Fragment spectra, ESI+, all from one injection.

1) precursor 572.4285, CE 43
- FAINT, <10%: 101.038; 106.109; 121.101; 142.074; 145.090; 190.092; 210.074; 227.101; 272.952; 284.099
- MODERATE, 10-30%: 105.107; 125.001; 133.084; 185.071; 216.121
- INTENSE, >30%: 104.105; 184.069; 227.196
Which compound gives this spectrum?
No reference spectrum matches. Formula: undetermined. Low-mass fragments fit 121.101 C9H13+, 101.038 C8H5+. Observed at 8.5 min.

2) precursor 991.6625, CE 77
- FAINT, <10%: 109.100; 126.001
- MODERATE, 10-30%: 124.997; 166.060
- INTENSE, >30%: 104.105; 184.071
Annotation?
A weak lead: LPC 16:0, C24H50NO7P, [2M+H]+. This ion alone may not settle the call. Observed at 8.6 min.
Annotated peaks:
  184.071 = C9H12O4+•
  124.997 = C4HN2O3+
  109.100 = C8H13+

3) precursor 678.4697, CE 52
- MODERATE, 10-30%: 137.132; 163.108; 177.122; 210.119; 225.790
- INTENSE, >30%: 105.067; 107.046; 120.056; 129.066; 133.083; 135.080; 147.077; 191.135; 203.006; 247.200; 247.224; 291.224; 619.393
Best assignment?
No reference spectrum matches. Formula: undetermined. Low-mass fragments fit 137.132 C10H17+, 135.080 C9H11O+. Observed at 9.0 min.

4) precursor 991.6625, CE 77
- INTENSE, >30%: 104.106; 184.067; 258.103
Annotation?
A weak lead: LPC 16:0, C24H50NO7P, [2M+H]+. This ion alone may not settle the call. Observed at 9.3 min.
Annotated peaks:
  104.106 = C5H14NO+

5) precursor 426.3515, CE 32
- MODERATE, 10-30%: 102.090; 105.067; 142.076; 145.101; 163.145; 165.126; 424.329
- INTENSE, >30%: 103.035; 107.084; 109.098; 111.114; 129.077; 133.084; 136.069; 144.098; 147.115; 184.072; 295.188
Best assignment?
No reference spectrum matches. Formula: undetermined. Low-mass fragments fit 165.126 C11H17O+, 147.115 C11H15+, 107.084 C8H11+. Observed at 8.9 min.

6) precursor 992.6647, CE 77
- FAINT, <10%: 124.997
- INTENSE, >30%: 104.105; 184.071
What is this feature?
Ion formula probably C48H101N2O14P2+. What was isolated is the M+1 isotope of that ion. Observed at 8.6 min.

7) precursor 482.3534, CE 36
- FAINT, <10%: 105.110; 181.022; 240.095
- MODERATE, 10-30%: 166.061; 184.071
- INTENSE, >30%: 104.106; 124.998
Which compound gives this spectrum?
Likely the lipid LPC O-16:0 (C24H52NO6P, [M+H]+). Observed at 9.3 min.
Annotated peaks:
  166.061 = C5H13NO3P+
  124.998 = C2H6O4P+
  104.106 = C5H14NO+

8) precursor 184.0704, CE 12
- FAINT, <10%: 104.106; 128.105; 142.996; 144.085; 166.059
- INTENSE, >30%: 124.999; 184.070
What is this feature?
Ion formula probably C7H10N3O3+. This scan alone may not settle the call. Observed at 9.1 min.

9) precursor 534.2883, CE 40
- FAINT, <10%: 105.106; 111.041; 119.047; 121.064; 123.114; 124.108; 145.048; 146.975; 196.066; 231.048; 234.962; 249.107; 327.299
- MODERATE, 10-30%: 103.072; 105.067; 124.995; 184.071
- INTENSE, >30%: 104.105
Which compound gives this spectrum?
A weak lead: LPC 16:0, C24H50NO7P, [M+K]+. This ion alone may not settle the call. Observed at 9.1 min.
Annotated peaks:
  184.071 = C9H12O4+•
  104.105 = C5H14NO+

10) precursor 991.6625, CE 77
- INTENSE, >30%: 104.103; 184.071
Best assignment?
Ion formula probably C48H101N2O14P2+. This ion alone may not settle the call. Much of the strong signal is not assigned to this ion. Observed at 9.0 min.

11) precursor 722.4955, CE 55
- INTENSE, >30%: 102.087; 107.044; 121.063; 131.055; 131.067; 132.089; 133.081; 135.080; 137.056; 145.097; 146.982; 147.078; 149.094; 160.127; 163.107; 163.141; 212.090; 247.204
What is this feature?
Ion formula probably C37H72NO12+. This scan alone may not settle the call. Much of the strong signal is not assigned to this ion. Observed at 9.2 min.

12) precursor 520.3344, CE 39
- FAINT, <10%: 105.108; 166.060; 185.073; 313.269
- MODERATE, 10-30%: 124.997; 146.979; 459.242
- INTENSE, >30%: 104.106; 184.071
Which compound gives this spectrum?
Ion C26H51NO7P+, likely [M+H]+ of C26H50NO7P; structure open. Observed at 9.3 min.
Annotated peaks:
  184.071 = C5H15NO4P+
  104.106 = C5H14NO+

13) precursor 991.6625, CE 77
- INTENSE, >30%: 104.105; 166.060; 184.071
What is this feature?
Ion formula probably C48H101N2O14P2+. This ion alone may not settle the call. Observed at 8.8 min.

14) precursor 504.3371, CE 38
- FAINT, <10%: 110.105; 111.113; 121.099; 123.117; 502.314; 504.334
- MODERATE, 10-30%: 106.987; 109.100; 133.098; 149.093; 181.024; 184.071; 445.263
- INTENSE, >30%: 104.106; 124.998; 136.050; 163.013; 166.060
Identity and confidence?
Ion formula probably C24H52NNaO6P+. This ion alone may not settle the call. Observed at 9.1 min.
Annotated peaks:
  504.334 = C24H52NNaO6P+ precursor
  445.263 = C21H43NaO6P+ loss of C3H9N
  166.060 = C9H10O3+•
  136.050 = C8H8O2+•
  109.100 = C8H13+
  106.987 = H5NaO3P+
  104.106 = C5H14NO+

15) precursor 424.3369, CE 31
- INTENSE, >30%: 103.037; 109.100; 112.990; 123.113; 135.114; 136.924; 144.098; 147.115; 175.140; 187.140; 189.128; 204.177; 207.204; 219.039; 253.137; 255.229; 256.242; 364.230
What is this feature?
Ion formula probably C25H46NO4+. This scan alone may not settle the call. Much of the strong signal is not assigned to this ion. Observed at 9.0 min.

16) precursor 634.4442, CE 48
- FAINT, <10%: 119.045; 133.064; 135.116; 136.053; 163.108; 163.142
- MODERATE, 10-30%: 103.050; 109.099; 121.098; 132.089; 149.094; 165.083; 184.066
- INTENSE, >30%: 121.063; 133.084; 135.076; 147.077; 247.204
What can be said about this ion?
Composition C33H64NO10+; not identified further. This scan alone may not settle the call. Much of the strong signal is not assigned to this ion. Observed at 8.9 min.

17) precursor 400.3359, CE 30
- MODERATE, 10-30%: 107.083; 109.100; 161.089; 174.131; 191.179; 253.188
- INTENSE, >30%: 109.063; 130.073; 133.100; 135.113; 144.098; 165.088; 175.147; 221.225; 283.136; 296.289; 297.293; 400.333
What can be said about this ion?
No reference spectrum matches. Formula: undetermined. Low-mass fragments fit 133.100 C10H13+, 109.100 C8H13+. Observed at 8.7 min.

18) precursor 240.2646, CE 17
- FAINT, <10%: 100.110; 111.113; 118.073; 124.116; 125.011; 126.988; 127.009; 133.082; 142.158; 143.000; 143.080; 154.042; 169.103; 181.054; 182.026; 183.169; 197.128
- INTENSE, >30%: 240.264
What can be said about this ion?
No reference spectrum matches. Formula: undetermined. Observed at 9.2 min.

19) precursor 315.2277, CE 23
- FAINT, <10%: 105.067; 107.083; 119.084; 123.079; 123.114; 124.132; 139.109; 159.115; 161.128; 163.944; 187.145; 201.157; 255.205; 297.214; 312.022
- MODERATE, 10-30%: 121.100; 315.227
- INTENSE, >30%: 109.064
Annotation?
Tentatively progesterone, CC(=O)C1CCC2C3CCC4=CC(=O)CCC4(C)C3CCC12C or a related isomer (C21H30O2, [M+H]+). This scan alone may not settle the call. Observed at 9.2 min.
Annotated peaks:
  315.227 = C21H31O2+ precursor
  159.115 = C12H15+ loss of C9H16O2
  123.079 = C8H11O+ loss of C13H20O
  121.100 = C9H13+ loss of C12H18O2
  119.084 = C9H11+ loss of C12H20O2
  109.064 = C7H9O+
Possible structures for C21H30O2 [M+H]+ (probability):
  progesterone, CC(=O)C1CCC2C3CCC4=CC(=O)CCC4(C)C3CCC12C 0.47
  CC(=O)C1CCC2C1CCC1(C)C2CCC2=CC(=O)CCC21C 0.14
  C=C1CCC(O)CC1=CC=C1CCCC2(C)C(C(C)=O)CCC12 0.09
  CC(C)C12CCC3C(CCC4=CC(=O)CCC43C)C1CCC2=O 0.05
  CC(=O)C1CCC2C3CCC4=CCC(=O)CC4(C)C3CCC12C 0.03
  other 0.22

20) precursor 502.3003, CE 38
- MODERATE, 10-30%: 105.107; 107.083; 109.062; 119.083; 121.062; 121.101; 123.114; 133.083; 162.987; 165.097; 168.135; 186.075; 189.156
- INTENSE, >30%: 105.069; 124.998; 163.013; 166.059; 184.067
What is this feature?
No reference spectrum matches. Formula: undetermined. Low-mass fragments fit 121.101 C9H13+, 105.069 C8H9+. Observed at 8.6 min.

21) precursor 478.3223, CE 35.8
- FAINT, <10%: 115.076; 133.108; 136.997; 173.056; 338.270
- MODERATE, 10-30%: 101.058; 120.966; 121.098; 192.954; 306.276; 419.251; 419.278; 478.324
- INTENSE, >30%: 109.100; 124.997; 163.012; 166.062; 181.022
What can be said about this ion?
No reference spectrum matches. Formula: undetermined. Low-mass fragments fit 109.100 C8H13+. Observed at 8.6 min.

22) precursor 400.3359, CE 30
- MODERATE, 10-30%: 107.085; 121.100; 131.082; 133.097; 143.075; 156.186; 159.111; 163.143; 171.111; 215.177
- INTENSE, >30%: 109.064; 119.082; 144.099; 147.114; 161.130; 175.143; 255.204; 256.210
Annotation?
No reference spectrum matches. Formula: undetermined. Low-mass fragments fit 163.143 C7H19N2O2+, 121.100 C9H13+, 107.085 C8H11+. Observed at 9.2 min.

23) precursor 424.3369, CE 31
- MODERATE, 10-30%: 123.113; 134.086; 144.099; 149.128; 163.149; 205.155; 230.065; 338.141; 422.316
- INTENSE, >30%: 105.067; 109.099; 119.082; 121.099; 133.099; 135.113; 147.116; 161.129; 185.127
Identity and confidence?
Ion formula probably C25H46NO4+. This scan alone may not settle the call. Much of the strong signal is not assigned to this ion. Observed at 8.5 min.

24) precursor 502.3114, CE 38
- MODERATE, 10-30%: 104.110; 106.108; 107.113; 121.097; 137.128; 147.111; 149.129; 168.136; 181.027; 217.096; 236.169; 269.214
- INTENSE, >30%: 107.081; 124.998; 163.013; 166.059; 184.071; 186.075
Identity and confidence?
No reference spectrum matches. Formula: undetermined. Low-mass fragments fit 147.111 C6H15N2O2+. Observed at 8.7 min.

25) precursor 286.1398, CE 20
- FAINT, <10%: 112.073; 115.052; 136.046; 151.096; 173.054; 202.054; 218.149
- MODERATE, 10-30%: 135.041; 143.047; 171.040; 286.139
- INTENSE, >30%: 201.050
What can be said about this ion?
Composition C17H20NO3+; not identified further. This scan alone may not settle the call. Much of the strong signal is not assigned to this ion. Observed at 9.3 min.

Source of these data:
Source: Homo sapiens
Mass spectrometer: Agilent 6550 QTOF
Clinical group: unexplained infertility
Material: follicular fluid
Method: RPLC positive mode
This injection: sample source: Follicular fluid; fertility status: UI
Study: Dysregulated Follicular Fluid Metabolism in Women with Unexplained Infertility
